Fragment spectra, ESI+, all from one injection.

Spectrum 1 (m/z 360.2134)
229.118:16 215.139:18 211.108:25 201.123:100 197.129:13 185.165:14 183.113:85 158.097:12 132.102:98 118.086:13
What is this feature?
Tentatively Glu-Val-Leu, CC(C)CC(NC(=O)C(NC(=O)C(N)CCC(=O)O)C(C)C)C(=O)O or a related isomer (C16H29N3O6, [M+H]+). Confidence 0.51. Retention 1.9 min.
Peak assignments: 118.086: C5H12NO2+; 132.102: C6H14NO2+; 158.097: C11H12N+; 183.113: C9H15N2O2+; 185.165: C10H21N2O+; 197.129: C10H17N2O2+; 201.123: C9H17N2O3+; 211.108: C10H15N2O3+; 215.139: C10H19N2O3+; 229.118: C10H17N2O4+

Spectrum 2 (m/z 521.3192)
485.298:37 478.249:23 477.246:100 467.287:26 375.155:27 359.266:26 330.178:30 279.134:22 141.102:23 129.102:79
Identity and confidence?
Tentative composition C23H45N4O9+. A better scan would help confirm this. Confidence 0.67. Retention 1.9 min.
Peak assignments: 141.102: C7H13N2O+; 279.134: C14H19N2O4+; 330.178: C15H26N2O6+•; 359.266: C17H35N4O4+; 467.287: C23H39N4O6+ loss of 3 H2O; 485.298: C23H41N4O7+ loss of 2 H2O

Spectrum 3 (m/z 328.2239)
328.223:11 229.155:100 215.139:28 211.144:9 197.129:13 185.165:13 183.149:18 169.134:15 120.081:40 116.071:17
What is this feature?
Tentatively Diprotin B, CC(C)CC(NC(=O)C1CCCN1C(=O)C(N)C(C)C)C(=O)O or a related isomer (C16H29N3O4, [M+H]+). Class: Carboxylic acids and derivatives. Confidence 0.52. Retention 1.9 min.
Ranked candidates for C16H29N3O4 [M+H]+: Diprotin B, CC(C)CC(NC(=O)C1CCCN1C(=O)C(N)C(C)C)C(=O)O, p=38%; CCC(C)C(NC(=O)C1CCCN1C(=O)C(N)C(C)C)C(=O)O, p=31%; none of these, p=31%
Peak assignments: 116.071: C5H10NO2+; 169.134: C9H17N2O+; 183.149: C10H19N2O+; 185.165: C10H21N2O+; 197.129: C10H17N2O2+; 211.144: C11H19N2O2+; 215.139: C10H19N2O3+; 229.155: C11H21N2O3+ loss of C5H9NO; 328.223: C16H30N3O4+ (precursor)

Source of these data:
Instrument: Q Exactive
Extract: methanol-water (1:1)
Run type: medium control
Method: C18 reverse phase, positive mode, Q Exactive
Study: Populus trees 153 microbial isolates
